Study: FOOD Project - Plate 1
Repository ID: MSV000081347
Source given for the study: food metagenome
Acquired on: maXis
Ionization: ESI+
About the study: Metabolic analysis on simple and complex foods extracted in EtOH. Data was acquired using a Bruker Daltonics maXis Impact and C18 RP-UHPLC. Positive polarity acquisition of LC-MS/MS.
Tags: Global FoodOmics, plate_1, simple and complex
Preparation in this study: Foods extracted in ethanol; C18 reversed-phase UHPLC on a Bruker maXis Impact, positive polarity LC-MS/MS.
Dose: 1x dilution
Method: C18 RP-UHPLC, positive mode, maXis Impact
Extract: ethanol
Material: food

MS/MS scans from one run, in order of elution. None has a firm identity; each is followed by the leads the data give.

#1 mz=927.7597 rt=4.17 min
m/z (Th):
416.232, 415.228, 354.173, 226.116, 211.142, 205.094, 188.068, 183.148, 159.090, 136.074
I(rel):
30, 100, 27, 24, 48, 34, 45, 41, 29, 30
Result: No confident match or formula.

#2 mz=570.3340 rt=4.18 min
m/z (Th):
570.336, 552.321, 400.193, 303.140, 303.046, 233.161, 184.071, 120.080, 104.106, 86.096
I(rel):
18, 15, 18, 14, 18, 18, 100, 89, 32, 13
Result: Precursor loses H2O to 552.321. Fragments with one fitting formula: 86.096 C5H12N+.

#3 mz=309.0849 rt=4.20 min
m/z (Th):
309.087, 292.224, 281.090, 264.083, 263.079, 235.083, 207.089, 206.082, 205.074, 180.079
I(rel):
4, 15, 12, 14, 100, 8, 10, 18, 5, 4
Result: Ion formula probably C17H13N2O4+. The call may need more than this one scan.

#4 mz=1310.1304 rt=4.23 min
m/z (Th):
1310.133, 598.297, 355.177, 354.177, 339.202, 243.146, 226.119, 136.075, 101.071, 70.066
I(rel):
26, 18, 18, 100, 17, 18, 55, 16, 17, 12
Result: Fragments with one fitting formula: 101.071 C4H9N2O+, 70.066 C4H8N+.

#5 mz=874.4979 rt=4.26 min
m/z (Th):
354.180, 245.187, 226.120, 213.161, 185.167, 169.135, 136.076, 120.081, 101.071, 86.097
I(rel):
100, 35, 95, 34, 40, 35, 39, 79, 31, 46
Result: Fragments with one fitting formula: 169.135 C9H17N2O+, 120.081 C8H10N+, 101.071 C4H9N2O+, 86.097 C5H12N+.

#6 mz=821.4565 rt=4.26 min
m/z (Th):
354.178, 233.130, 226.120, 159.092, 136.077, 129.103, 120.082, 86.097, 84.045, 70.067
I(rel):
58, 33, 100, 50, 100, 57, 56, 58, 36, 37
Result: Fragments with one fitting formula: 129.103 C6H13N2O+, 120.082 C8H10N+, 86.097 C5H12N+, 84.045 C4H6NO+, 70.067 C4H8N+.

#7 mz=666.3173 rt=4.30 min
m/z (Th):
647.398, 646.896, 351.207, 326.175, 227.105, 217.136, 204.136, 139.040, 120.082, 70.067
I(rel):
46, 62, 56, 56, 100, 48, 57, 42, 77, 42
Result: Tentatively Natamycin, CC1CC=CC=CC=CC=CC(OC2OC(C)C(O)C(N)C2O)CC2OC(O)(CC(O)CC3OC3C=CC(=O)O1)CC(O)C2C(=O)O (C33H47NO13, [M+H]+).
Fragment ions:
m/z 70.067 C4H8N+
m/z 120.082 C8H10N+
m/z 139.040 C7H7O3+
m/z 227.105 C15H15O2+
m/z 326.175 C20H24NO3+

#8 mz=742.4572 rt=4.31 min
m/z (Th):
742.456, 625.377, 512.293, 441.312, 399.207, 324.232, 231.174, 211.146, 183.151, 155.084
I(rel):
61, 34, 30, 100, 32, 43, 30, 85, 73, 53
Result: [M+H]+ of C38H59N7O8; a weak lead is CCC(C)C(NC(=O)C(NC(=O)C1CCCN1C(=O)C(Cc1ccccc1)NC(=O)C1CCCN1C(=O)CN)C(C)CC)C(=O)NC(C(=O)O)C(C)C or something close to it. Likely class: Polypeptides. This scan alone may not settle the call.
Chance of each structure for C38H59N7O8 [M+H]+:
CCC(C)C(NC(=O)C(NC(=O)C1CCCN1C(=O)C(Cc1ccccc1)NC(=O)C1CCCN1C(=O)CN)C(C)CC)C(=O)NC(C(=O)O)C(C)C: 0.34
CCC(C)C(NC(=O)C1CCCN1C(=O)C(Cc1ccccc1)NC(=O)C1CCCN1C(=O)CN)C(=O)NC(CC(C)C)C(=O)NC(C(=O)O)C(C)C: 0.10
something else: 0.56
Fragment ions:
m/z 211.146 C11H19N2O2+
m/z 231.174 C16H23O+
m/z 324.232 C22H30NO+
m/z 512.293 C25H42N3O8+
m/z 742.456 precursor

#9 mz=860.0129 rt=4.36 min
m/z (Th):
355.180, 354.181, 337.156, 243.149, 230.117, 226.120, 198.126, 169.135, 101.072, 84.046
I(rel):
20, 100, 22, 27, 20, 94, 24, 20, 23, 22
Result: Fragments with one fitting formula: 169.135 C9H17N2O+, 101.072 C4H9N2O+, 84.046 C4H6NO+.

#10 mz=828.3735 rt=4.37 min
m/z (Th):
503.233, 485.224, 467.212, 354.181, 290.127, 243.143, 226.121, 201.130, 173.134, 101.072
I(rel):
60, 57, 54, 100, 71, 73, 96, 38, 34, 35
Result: Fragments with one fitting formula: 101.072 C4H9N2O+.

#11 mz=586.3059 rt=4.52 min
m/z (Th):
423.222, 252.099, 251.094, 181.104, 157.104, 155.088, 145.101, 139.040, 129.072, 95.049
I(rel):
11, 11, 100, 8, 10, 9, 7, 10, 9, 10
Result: Fragments with one fitting formula: 145.101 C11H13+.

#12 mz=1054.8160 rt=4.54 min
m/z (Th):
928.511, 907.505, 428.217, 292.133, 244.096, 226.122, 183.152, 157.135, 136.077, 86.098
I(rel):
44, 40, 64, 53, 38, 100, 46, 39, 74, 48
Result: Fragments with one fitting formula: 157.135 C8H17N2O+.

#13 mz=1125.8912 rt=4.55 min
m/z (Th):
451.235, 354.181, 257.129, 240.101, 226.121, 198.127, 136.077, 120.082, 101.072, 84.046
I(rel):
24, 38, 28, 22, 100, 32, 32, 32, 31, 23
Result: Fragments with one fitting formula: 136.077 C8H10NO+, 101.072 C4H9N2O+.

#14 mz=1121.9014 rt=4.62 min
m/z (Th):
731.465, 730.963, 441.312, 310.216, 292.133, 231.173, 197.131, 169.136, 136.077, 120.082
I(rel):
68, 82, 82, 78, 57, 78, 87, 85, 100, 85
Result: Fragments with one fitting formula: 120.082 C8H10N+.

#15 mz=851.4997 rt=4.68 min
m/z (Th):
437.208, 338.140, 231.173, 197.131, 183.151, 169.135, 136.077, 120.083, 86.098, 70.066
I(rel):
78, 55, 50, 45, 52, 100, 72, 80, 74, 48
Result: Fragments with one fitting formula: 136.077 C8H10NO+, 86.098 C5H12N+, 70.066 C4H8N+.

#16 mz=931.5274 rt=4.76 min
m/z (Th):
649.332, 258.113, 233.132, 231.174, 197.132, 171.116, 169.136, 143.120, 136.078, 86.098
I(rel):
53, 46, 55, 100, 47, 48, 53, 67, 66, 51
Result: Fragments with one fitting formula: 86.098 C5H12N+.

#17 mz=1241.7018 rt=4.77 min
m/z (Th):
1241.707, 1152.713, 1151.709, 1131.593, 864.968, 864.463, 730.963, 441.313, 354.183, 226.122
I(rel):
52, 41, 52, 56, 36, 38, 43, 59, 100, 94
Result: Not annotated.

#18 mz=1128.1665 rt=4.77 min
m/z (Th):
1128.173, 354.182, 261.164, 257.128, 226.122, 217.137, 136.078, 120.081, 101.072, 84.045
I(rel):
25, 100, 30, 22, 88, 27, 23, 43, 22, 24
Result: Fragments with one fitting formula: 120.081 C8H10N+, 101.072 C4H9N2O+, 84.045 C4H6NO+.

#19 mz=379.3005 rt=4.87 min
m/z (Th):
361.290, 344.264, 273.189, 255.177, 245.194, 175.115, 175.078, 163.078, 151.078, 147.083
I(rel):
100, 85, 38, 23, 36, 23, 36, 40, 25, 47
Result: Ion formula probably C22H39N2O3+. Much of the strong signal is not assigned to this ion.

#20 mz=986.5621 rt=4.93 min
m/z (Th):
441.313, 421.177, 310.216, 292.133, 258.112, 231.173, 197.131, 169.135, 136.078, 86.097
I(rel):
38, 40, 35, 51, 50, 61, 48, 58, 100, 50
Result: Fragments with one fitting formula: 169.135 C9H17N2O+, 86.097 C5H12N+.

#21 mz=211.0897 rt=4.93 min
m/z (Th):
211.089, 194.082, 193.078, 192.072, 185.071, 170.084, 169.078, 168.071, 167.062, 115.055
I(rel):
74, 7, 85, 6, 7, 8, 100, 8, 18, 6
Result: Precursor loses H2O to 193.078. Candidate ion formulas, none certain: C12H16ClO+ 0.31.

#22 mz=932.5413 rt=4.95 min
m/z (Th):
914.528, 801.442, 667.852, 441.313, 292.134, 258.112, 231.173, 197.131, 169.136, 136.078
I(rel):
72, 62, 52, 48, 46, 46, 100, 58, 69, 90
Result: Precursor loses H2O to 914.528.

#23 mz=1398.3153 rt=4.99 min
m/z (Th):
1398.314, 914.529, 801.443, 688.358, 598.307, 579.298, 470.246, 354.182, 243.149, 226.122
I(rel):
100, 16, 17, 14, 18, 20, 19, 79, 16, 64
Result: Not annotated.

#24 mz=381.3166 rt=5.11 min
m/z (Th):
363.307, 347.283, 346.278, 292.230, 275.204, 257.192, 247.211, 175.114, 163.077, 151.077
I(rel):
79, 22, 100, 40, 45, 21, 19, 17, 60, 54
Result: Precursor loses H2O to 363.307, H2O + NH3 to 346.278.

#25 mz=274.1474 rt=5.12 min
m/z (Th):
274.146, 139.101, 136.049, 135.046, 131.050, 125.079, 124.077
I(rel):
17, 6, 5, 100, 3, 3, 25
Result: [M+H]+ of C16H19NO3, probably Piperamide-C5:1, O=C(C=CCCc1ccc2c(c1)OCO2)N1CCCC1. Likely class: Benzodioxoles.
Chance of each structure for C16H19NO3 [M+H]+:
Piperamide-C5:1, O=C(C=CCCc1ccc2c(c1)OCO2)N1CCCC1: 0.71
something else: 0.29
Fragment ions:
m/z 124.077 C7H10NO+
m/z 135.046 C8H7O2+ methylenedioxybenzyl or methoxybenzoyl
m/z 274.146 precursor

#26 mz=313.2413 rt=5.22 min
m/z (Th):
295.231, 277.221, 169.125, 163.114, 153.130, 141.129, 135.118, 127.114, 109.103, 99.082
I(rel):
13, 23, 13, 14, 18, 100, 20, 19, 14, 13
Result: Ion formula C18H33O4+; adduct and structure open. Much of the strong signal is not assigned to this ion.

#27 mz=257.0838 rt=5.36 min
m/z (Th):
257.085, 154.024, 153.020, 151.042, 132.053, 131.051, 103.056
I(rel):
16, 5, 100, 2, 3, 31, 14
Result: Candidate ion formulas, none certain: C12H17O4S+ 0.31.

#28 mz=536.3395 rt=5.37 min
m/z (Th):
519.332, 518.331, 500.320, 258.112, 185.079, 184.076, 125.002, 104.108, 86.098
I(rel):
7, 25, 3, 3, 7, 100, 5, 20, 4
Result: Likely formula C26H50NO8P ([M+H]+, ion C26H51NO8P+).
Fragment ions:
m/z 104.108 C5H14NO+
m/z 184.076 C12H10NO+

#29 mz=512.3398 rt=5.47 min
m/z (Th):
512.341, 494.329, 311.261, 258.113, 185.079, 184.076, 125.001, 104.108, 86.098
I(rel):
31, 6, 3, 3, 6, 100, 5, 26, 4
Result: A weak lead: LPC 16:0;O, C24H50NO8P, [M+H]+.
Fragment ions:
m/z 104.108 C5H14NO+
m/z 125.001 C2H6O4P+
m/z 184.076 C12H10NO+
m/z 494.329 C24H49NO7P+
m/z 512.341 precursor

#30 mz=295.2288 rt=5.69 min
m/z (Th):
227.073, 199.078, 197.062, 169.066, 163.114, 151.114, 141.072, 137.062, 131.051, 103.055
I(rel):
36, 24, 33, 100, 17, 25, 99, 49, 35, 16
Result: Ion formula probably C18H31O3+. This scan alone may not settle the call. Much of the strong signal is not assigned to this ion.

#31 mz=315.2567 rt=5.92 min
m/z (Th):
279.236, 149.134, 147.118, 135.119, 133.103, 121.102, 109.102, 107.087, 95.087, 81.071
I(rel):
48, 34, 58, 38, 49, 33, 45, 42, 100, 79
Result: Likely formula C18H34O4 ([M+H]+, ion C18H35O4+). This scan alone may not settle the call.
Chance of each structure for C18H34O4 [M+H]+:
18-hydroxy-(9,10)-epoxy-octadecanoate, O=C(O)CCCCCCCC1OC1CCCCCCCCO: 0.09
something else: 0.91
Fragment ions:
m/z 81.071 C6H9+
m/z 95.087 C7H11+
m/z 107.087 C8H11+
m/z 109.102 C8H13+
m/z 121.102 C9H13+
m/z 133.103 C10H13+
m/z 147.118 C11H15+
m/z 149.134 C11H17+

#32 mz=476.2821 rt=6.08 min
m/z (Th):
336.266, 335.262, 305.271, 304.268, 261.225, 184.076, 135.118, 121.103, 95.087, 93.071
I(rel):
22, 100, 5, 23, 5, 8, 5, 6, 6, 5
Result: Ion formula probably C23H43NO7P+. This scan alone may not settle the call.
Fragment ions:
m/z 93.071 C7H9+
m/z 95.087 C7H11+
m/z 121.103 C9H13+
m/z 135.118 C10H15+
m/z 184.076 C12H10NO+

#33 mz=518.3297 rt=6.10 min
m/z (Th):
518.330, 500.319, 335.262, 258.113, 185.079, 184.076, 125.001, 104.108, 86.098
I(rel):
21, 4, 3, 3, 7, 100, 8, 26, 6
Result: Likely formula C26H48NO7P ([M+H]+, ion C26H49NO7P+). Likely class: Glycerophospholipids.
Fragment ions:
m/z 86.098 C5H12N+
m/z 104.108 C5H14NO+
m/z 125.001 C2H6O4P+
m/z 184.076 C12H10NO+
m/z 518.330 precursor

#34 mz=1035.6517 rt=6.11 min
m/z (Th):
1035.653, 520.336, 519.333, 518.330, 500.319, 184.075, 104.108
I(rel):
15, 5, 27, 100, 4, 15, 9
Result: Ion formula probably C52H97N2O14P2+.
Fragment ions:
m/z 104.108 C5H14NO+
m/z 184.075 C12H10NO+
m/z 1035.653 precursor
